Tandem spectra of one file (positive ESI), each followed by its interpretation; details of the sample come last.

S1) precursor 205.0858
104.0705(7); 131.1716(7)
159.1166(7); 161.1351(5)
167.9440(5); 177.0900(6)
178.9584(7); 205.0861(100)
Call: Ion formula probably C12H13O3+. This scan alone may not settle the call. Elutes at 242 s.

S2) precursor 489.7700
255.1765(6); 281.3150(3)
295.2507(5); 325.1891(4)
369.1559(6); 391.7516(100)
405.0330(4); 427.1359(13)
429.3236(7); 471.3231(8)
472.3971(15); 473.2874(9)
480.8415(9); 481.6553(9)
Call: Reads as inorganic or metal-containing ion. This scan alone may not settle the call. (p = 0.78). Elutes at 225 s.

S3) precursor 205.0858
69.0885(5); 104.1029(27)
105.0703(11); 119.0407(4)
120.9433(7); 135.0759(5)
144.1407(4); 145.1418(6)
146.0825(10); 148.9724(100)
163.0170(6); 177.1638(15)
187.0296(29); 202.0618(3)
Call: Ion formula probably C12H13O3+. This scan alone may not settle the call. Some main peaks are unassigned, so the spectrum may be mixed. Elutes at 222 s.

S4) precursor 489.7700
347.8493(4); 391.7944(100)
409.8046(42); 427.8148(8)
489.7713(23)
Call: Reads as inorganic or metal-containing ion. (p = 0.80). Elutes at 246 s.

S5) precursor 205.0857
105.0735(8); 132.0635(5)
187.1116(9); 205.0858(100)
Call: Ion formula probably C12H13O3+. This scan alone may not settle the call. Elutes at 253 s.

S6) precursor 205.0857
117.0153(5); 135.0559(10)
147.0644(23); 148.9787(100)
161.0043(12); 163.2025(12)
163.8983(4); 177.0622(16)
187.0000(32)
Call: Ion formula probably C12H13O3+. This scan alone may not settle the call. Some main peaks are unassigned, so the spectrum may be mixed. Elutes at 255 s.

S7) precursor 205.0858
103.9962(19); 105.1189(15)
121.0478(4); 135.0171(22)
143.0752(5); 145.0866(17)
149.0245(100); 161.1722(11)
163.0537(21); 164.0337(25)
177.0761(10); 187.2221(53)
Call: Ion formula probably C12H13O3+. Some main peaks are unassigned, so the spectrum may be mixed. Elutes at 244 s.

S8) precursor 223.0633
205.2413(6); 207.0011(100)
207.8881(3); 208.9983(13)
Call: Reads as siloxane background ion. This scan alone may not settle the call. (p = 0.93). Elutes at 240 s.

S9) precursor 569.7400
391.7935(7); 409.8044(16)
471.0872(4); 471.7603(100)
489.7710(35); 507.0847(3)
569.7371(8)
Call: Reads as inorganic or metal-containing ion. (p = 0.80). Elutes at 240 s.

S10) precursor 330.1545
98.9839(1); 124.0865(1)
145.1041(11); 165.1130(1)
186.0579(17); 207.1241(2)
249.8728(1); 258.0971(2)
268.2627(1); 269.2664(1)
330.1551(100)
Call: Formula candidates: C19H24NO2S+ (64% of fragment height). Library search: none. Elutes at 229 s.

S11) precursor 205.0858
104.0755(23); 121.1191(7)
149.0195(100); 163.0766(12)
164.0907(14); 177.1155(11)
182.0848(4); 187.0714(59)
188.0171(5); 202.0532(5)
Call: Ion formula probably C12H13O3+. This scan alone may not settle the call. Some main peaks are unassigned, so the spectrum may be mixed. Elutes at 211 s.

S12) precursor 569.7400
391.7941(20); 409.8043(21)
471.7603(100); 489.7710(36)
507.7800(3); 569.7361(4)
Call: Reads as inorganic or metal-containing ion. (p = 0.80). Elutes at 217 s.

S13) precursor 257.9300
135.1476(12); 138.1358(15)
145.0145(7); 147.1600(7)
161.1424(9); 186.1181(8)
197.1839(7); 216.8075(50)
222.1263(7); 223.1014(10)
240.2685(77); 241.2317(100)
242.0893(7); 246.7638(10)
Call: Formula: undetermined. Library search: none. Elutes at 235 s.

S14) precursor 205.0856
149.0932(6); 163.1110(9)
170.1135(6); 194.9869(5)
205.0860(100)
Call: Ion formula probably C12H13O3+. This scan alone may not settle the call. Elutes at 264 s.

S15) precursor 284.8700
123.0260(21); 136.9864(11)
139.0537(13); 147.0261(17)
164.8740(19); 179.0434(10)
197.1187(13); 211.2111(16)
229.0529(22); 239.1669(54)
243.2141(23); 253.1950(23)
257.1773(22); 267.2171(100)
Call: Reads as inorganic or metal-containing ion. This scan alone may not settle the call. (p = 0.78). Elutes at 258 s.

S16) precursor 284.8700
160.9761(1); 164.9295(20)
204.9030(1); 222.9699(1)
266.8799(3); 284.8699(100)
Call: Reads as inorganic or metal-containing ion. (p = 0.80). Elutes at 257 s.

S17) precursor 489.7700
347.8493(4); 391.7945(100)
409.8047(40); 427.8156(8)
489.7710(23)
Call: Reads as inorganic or metal-containing ion. (p = 0.80). Elutes at 213 s.

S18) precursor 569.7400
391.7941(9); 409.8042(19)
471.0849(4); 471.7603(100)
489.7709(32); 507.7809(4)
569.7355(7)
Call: Reads as inorganic or metal-containing ion. (p = 0.80). Elutes at 251 s.

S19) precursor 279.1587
149.0232(100) = C8H5O3+; 260.8634(5)
Call: C16H23O4+; most likely C16H22O4 as [M+H]+. No structure assigned. Class: Benzene and substituted derivatives. (p = 0.79). Elutes at 259 s.
Chance of each structure for C16H22O4 [M+H]+: Dibutyl phthalate, CCCCOC(=O)c1ccccc1C(=O)OCCCC (26%); Diisobutyl phthalate, CC(C)COC(=O)c1ccccc1C(=O)OCC(C)C (7%); Octyl hydrogen phthalate, CCCCCCCCOC(=O)c1ccccc1C(=O)O (5%); none of these (62%)

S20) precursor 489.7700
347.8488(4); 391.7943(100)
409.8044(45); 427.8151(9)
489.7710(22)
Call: Reads as inorganic or metal-containing ion. (p = 0.80). Elutes at 224 s.

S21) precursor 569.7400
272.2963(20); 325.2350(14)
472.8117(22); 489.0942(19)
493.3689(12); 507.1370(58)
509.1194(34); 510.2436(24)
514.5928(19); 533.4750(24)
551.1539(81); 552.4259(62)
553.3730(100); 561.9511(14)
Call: Reads as inorganic or metal-containing ion. This scan alone may not settle the call. (p = 0.78). Elutes at 229 s.

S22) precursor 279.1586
149.0231(100) = C8H5O3+; 260.8620(5)
Call: C16H23O4+; most likely C16H22O4 as [M+H]+. No structure assigned. Class: Benzene and substituted derivatives. (p = 0.88). Elutes at 237 s.
Chance of each structure for C16H22O4 [M+H]+: Diisobutyl phthalate, CC(C)COC(=O)c1ccccc1C(=O)OCC(C)C (20%); Dibutyl phthalate, CCCCOC(=O)c1ccccc1C(=O)OCCCC (7%); Octyl hydrogen phthalate, CCCCCCCCOC(=O)c1ccccc1C(=O)O (5%); none of these (68%)

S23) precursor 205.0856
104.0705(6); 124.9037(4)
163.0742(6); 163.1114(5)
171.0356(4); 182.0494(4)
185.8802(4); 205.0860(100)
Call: Ion formula probably C12H13O3+. This scan alone may not settle the call. Elutes at 231 s.

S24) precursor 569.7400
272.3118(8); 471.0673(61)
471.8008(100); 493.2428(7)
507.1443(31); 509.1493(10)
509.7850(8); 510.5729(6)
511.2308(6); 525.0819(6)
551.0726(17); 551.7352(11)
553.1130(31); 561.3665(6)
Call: Reads as inorganic or metal-containing ion. This scan alone may not settle the call. (p = 0.78). Elutes at 241 s.

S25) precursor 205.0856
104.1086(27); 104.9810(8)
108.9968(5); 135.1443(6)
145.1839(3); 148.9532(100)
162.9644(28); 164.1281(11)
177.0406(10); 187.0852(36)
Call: Ion formula probably C12H13O3+. This scan alone may not settle the call. Some main peaks are unassigned, so the spectrum may be mixed. Elutes at 233 s.

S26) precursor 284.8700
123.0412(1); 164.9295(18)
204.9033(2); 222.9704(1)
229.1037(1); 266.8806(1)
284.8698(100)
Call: Reads as inorganic or metal-containing ion. (p = 0.80). Elutes at 268 s.

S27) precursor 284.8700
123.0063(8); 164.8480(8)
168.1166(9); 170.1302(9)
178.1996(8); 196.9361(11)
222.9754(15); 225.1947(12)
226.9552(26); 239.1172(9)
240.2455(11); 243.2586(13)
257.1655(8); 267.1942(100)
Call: Reads as inorganic or metal-containing ion. This scan alone may not settle the call. (p = 0.78). Elutes at 269 s.

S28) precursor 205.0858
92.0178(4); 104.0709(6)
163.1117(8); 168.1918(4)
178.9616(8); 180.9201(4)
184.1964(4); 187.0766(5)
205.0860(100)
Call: Ion formula probably C12H13O3+. This scan alone may not settle the call. Elutes at 220 s.

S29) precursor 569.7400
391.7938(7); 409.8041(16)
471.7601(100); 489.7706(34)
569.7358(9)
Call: Reads as inorganic or metal-containing ion. (p = 0.80). Elutes at 228 s.

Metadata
Acquired on: LTQ Velos ETD
Method: LC-MS/MS lipidomics, positive mode
Run type: blank
Dataset: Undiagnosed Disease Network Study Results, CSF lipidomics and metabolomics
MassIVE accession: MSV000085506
